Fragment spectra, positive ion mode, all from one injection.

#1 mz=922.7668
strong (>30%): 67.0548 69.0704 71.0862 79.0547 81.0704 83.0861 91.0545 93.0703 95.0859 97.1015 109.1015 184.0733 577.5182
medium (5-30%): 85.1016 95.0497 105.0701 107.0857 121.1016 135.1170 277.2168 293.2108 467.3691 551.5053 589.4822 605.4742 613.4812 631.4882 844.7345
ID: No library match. No formula scored well. By mass alone: 135.1170 C10H15+, 121.1016 C9H13+, 109.1015 C8H13+, 107.0857 C8H11+, 105.0701 C8H9+, 97.1015 C7H13+, 95.0859 C7H11+, 95.0497 C6H7O+, 93.0703 C7H9+, 91.0545 C7H7+, 85.1016 C6H13+, 83.0861 C6H11+, 81.0704 C6H9+, 79.0547 C6H7+, 71.0862 C5H11+, 69.0704 C5H9+, 67.0548 C5H7+. Eluted at 3.5 min.

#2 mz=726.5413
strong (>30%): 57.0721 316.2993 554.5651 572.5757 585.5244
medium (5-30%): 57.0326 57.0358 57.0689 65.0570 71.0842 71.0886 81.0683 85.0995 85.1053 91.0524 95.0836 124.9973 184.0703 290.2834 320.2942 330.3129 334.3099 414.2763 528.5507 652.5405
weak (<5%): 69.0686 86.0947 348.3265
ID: Ion formula probably C41H77NO7P+. This scan alone may not settle the call. (p = 0.83). Eluted at 3.3 min.
Peak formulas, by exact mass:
- m/z 348.3265 C23H42NO+
- m/z 528.5507 C37H70N+ loss of C4H7O7P
- m/z 572.5757 C39H74NO+ loss of C2H3O6P
- m/z 585.5244 C39H69O3+ loss of C2H8NO4P

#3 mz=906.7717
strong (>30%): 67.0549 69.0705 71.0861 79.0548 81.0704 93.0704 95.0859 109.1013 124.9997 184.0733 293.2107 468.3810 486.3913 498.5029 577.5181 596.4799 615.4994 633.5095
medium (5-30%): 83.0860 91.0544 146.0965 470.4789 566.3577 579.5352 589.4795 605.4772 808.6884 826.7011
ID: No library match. No formula scored well. By mass alone: 146.0965 C10H12N+, 109.1013 C8H13+, 95.0859 C7H11+, 93.0704 C7H9+, 91.0544 C7H7+, 83.0860 C6H11+, 81.0704 C6H9+, 79.0548 C6H7+, 71.0861 C5H11+, 69.0705 C5H9+, 67.0549 C5H7+. Eluted at 3.5 min.

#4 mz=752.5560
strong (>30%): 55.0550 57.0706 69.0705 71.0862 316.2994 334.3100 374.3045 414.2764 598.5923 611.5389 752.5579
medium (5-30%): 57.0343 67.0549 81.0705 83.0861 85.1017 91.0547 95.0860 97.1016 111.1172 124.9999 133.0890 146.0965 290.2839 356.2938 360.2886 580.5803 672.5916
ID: Ion formula C43H79NO7P+; adduct and structure open. Class: Glycerophospholipids. This scan alone may not settle the call. (p = 0.91). Eluted at 3.4 min.
Peak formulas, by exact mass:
- m/z 55.0550 C4H7+
- m/z 57.0343 C3H5O+
- m/z 57.0706 C4H9+
- m/z 67.0549 C5H7+
- m/z 69.0705 C5H9+
- m/z 71.0862 C5H11+
- m/z 81.0705 C6H9+
- m/z 83.0861 C6H11+
- m/z 85.1017 C6H13+
- m/z 91.0547 C7H7+
- m/z 95.0860 C7H11+
- m/z 97.1016 C7H13+
- m/z 111.1172 C8H15+
- m/z 124.9999 C2H6O4P+
- m/z 133.0890 C9H11N+•
- m/z 146.0965 C10H12N+
- m/z 290.2839 C20H36N+
- m/z 334.3100 C22H40NO+
- m/z 414.2764 C22H41NO4P+
- m/z 598.5923 C41H76NO+ loss of C2H3O6P
- m/z 611.5389 C41H71O3+ loss of C2H8NO4P
- m/z 672.5916 C43H78NO4+ loss of HPO3
- m/z 752.5579 C43H79NO7P+ (precursor)

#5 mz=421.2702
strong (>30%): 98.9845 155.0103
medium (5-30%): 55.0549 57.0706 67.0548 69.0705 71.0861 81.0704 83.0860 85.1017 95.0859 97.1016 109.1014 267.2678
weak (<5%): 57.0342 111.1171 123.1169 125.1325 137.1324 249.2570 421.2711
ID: Ion formula probably C21H42O6P+. Class: Glycerophospholipids. (p = 0.74). Eluted at 3.5 min.
Possible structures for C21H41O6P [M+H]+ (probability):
- CPA(18:0/0:0), CCCCCCCCCCCCCCCCCC(=O)OCC1COP(=O)(O)O1: 0.41
- other: 0.59
Peak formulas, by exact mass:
- m/z 55.0549 C4H7+
- m/z 57.0706 C4H9+
- m/z 67.0548 C5H7+
- m/z 69.0705 C5H9+
- m/z 71.0861 C5H11+
- m/z 81.0704 C6H9+
- m/z 83.0860 C6H11+
- m/z 85.1017 C6H13+
- m/z 95.0859 C7H11+
- m/z 97.1016 C7H13+
- m/z 98.9845 H4O4P+
- m/z 109.1014 C8H13+
- m/z 123.1169 C9H15+
- m/z 155.0103 C3H8O5P+
- m/z 421.2711 C21H42O6P+ (precursor)

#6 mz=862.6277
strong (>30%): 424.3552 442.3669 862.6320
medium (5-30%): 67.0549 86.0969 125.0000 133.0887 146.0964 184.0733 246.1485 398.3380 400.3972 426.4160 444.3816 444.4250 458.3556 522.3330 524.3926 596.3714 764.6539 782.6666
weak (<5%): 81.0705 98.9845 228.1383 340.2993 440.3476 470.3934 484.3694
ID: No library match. No formula scored well. Precursor loses HPO3 to 782.6666, H3PO4 to 764.6539. By mass alone: 146.0964 C10H12N+, 86.0969 C5H12N+, 81.0705 C6H9+, 67.0549 C5H7+. Eluted at 3.3 min.

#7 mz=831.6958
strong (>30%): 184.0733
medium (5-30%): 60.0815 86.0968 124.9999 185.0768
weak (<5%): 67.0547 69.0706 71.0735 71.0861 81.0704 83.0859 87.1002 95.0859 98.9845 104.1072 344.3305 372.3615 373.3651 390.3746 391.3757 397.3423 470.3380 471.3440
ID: Ion formula probably C47H96N2O7P+. Another ion of the same compound would help confirm this. (p = 0.75). Eluted at 3.4 min.
Peak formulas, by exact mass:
- m/z 60.0815 C3H10N+
- m/z 86.0968 C5H12N+
- m/z 124.9999 C2H6O4P+
- m/z 184.0733 C5H15NO4P+

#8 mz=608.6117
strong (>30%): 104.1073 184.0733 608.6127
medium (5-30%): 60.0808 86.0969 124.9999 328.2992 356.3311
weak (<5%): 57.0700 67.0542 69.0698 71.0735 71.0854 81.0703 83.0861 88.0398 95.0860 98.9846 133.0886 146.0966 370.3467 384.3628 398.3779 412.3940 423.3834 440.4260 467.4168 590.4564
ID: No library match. No formula scored well. By mass alone: 146.0966 C10H12N+, 104.1073 C5H14NO+, 95.0860 C7H11+, 88.0398 C3H6NO2+, 86.0969 C5H12N+, 81.0703 C6H9+, 71.0854 C5H11+, 60.0808 C3H10N+, 57.0700 C4H9+. Eluted at 3.4 min.

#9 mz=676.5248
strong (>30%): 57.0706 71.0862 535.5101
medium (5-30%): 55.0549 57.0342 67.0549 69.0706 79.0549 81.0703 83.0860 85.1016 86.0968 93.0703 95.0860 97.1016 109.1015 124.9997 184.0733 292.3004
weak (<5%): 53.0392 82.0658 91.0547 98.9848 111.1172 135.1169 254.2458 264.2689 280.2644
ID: Ion formula probably C37H75NO7P+. Class: Glycerophospholipids. (p = 0.80). Eluted at 3.5 min.
Peak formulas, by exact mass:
- m/z 55.0549 C4H7+
- m/z 57.0342 C3H5O+
- m/z 57.0706 C4H9+
- m/z 67.0549 C5H7+
- m/z 69.0706 C5H9+
- m/z 71.0862 C5H11+
- m/z 79.0549 C6H7+
- m/z 81.0703 C6H9+
- m/z 83.0860 C6H11+
- m/z 85.1016 C6H13+
- m/z 86.0968 C5H12N+
- m/z 93.0703 C7H9+
- m/z 95.0860 C7H11+
- m/z 97.1016 C7H13+
- m/z 109.1015 C8H13+
- m/z 111.1172 C8H15+
- m/z 124.9997 C2H6O4P+
- m/z 184.0733 C5H15NO4P+
- m/z 292.3004 C20H38N+
- m/z 535.5101 C35H67O3+ loss of C2H8NO4P

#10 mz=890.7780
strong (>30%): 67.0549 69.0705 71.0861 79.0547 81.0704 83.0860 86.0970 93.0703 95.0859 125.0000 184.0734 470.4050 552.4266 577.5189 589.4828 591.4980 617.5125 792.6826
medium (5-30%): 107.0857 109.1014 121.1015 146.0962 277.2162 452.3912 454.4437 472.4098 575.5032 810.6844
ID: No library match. No formula scored well. By mass alone: 146.0962 C10H12N+, 121.1015 C9H13+, 109.1014 C8H13+, 107.0857 C8H11+, 95.0859 C7H11+, 93.0703 C7H9+, 86.0970 C5H12N+, 83.0860 C6H11+, 81.0704 C6H9+, 79.0547 C6H7+, 71.0861 C5H11+, 69.0705 C5H9+, 67.0549 C5H7+. Eluted at 3.5 min.

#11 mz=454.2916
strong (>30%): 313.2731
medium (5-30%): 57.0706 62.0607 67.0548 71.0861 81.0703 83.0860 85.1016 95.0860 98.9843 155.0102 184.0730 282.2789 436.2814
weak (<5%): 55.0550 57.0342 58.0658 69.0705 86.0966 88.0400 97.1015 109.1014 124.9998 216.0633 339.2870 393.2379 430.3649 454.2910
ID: Ion formula C21H45NO7P+; adduct and structure open. Eluted at 3.5 min.

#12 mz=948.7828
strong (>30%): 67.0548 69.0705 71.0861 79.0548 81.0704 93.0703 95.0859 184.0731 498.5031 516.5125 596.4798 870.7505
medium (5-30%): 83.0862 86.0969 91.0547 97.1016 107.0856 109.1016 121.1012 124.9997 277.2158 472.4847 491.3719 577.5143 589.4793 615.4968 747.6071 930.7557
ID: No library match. No formula scored well. By mass alone: 121.1012 C9H13+, 109.1016 C8H13+, 107.0856 C8H11+, 97.1016 C7H13+, 95.0859 C7H11+, 93.0703 C7H9+, 91.0547 C7H7+, 86.0969 C5H12N+, 83.0862 C6H11+, 81.0704 C6H9+, 79.0548 C6H7+, 71.0861 C5H11+, 69.0705 C5H9+, 67.0548 C5H7+. Eluted at 3.3 min.

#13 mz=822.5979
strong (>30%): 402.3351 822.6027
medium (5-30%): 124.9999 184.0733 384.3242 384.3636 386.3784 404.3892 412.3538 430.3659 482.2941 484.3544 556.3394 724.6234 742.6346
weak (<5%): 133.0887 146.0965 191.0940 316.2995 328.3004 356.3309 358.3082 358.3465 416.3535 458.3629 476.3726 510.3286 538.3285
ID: Ion formula probably C47H85NO8P+. Eluted at 3.4 min.
Peak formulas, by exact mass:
- m/z 124.9999 C2H6O4P+
- m/z 146.0965 C10H12N+
- m/z 184.0733 C5H15NO4P+
- m/z 358.3465 C25H44N+
- m/z 384.3636 C27H46N+
- m/z 386.3784 C27H48N+
- m/z 404.3892 C27H50NO+
- m/z 458.3629 C29H48NO3+
- m/z 556.3394 C29H51NO7P+
- m/z 742.6346 C47H84NO5+ loss of HPO3
- m/z 822.6027 C47H85NO8P+ (precursor)

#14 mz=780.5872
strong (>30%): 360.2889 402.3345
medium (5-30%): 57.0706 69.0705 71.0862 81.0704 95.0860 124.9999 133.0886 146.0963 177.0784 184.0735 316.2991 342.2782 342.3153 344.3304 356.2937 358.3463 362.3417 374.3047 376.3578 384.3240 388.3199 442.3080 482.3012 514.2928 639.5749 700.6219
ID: Ion formula probably C45H83NO7P+. This scan alone may not settle the call. Eluted at 3.5 min.

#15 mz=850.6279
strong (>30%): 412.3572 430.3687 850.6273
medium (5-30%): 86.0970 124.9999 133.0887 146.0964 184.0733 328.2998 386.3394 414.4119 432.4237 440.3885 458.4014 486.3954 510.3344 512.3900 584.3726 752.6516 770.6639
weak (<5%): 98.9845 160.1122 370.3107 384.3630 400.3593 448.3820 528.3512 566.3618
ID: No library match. No formula scored well. Precursor loses HPO3 to 770.6639. By mass alone: 146.0964 C10H12N+, 86.0970 C5H12N+. Eluted at 3.4 min.

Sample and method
Instrument: Q Exactive Plus
Run type: blank
Method: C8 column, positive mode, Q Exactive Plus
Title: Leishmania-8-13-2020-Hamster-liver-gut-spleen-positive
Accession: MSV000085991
